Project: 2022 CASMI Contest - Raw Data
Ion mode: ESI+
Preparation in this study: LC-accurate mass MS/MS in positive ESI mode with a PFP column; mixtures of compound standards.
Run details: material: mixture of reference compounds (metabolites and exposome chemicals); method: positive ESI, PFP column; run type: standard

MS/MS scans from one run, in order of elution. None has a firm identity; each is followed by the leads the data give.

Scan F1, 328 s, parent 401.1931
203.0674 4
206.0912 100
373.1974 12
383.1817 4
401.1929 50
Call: Losses from the precursor: CO to 373.1974. Ion C21H30NaO6+, likely [M+Na]+ of C21H30O6; structure open. Estimated probability 0.72.
Candidates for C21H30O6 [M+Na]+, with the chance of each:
  COC1(CC=C(C)CCC=C2CCC(C(C)(C)O)OC2=O)OC(=O)C=C1C, p=0.17
  not listed, p=0.83

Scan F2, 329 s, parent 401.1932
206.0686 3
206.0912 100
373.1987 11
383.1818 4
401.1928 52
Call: Losses from the precursor: CO to 373.1987. Ion C21H30NaO6+, likely [M+Na]+ of C21H30O6; structure open. Estimated probability 0.72.
Candidates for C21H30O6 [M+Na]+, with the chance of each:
  COC1(CC=C(C)CCC=C2CCC(C(C)(C)O)OC2=O)OC(=O)C=C1C, p=0.17
  not listed, p=0.83

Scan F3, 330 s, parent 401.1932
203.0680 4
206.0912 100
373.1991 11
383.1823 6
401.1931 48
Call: Losses from the precursor: CO to 373.1991. Ion C21H30NaO6+, likely [M+Na]+ of C21H30O6; structure open. Estimated probability 0.72.
Candidates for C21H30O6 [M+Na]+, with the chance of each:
  COC1(CC=C(C)CCC=C2CCC(C(C)(C)O)OC2=O)OC(=O)C=C1C, p=0.17
  not listed, p=0.83

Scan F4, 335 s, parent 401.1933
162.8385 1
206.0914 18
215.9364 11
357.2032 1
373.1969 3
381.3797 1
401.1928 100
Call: Ion formula C21H30NaO6+; adduct and structure open. A better scan would help confirm this. Estimated probability 0.93.
Candidates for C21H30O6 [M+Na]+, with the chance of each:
  COC1(CC=C(C)CCC=C2CCC(C(C)(C)O)OC2=O)OC(=O)C=C1C, p=0.14
  not listed, p=0.86

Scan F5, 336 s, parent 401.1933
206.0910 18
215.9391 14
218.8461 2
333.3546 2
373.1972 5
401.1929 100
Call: Ion formula C21H30NaO6+; adduct and structure open. A better scan would help confirm this. Estimated probability 0.93.
Candidates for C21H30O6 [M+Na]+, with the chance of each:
  COC1(CC=C(C)CCC=C2CCC(C(C)(C)O)OC2=O)OC(=O)C=C1C, p=0.14
  not listed, p=0.86

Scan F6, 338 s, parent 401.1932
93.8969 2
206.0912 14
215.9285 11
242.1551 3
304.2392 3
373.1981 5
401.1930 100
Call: Losses from the precursor: CO to 373.1981. Ion formula C21H30NaO6+; adduct and structure open. A better scan would help confirm this. Estimated probability 0.93.
Candidates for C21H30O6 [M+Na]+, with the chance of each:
  COC1(CC=C(C)CCC=C2CCC(C(C)(C)O)OC2=O)OC(=O)C=C1C, p=0.14
  not listed, p=0.86

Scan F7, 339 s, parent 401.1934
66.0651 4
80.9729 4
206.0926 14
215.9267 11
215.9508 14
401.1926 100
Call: Ion formula C21H30NaO6+; adduct and structure open. A better scan would help confirm this.

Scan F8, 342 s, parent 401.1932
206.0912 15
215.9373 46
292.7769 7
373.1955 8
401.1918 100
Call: Ion formula C21H30NaO6+; adduct and structure open. A better scan would help confirm this.
